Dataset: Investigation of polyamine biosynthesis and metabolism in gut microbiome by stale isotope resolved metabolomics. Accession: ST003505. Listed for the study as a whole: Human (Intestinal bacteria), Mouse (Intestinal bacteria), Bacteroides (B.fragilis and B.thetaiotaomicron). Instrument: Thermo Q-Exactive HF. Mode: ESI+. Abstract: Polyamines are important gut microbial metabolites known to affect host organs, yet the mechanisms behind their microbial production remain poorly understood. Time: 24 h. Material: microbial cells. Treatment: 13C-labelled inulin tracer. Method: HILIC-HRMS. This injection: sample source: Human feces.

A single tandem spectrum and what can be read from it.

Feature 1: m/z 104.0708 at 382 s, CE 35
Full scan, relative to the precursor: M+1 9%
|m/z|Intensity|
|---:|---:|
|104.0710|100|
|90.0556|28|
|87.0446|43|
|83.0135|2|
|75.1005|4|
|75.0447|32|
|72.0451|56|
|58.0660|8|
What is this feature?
Tentatively Beta-alanine methyl ester, COC(=O)CCN (C4H9NO2, [M+H]+). Class: Carboxylic acids and derivatives.
Fragment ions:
104.0710 = precursor
90.0556 = C3H8NO2+
87.0446 = C4H7O2+
75.0447 = C3H7O2+
72.0451 = C3H6NO+
58.0660 = C3H8N+
Ranked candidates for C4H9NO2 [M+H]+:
Beta-alanine methyl ester, COC(=O)CCN (0.59)
not listed (0.41)
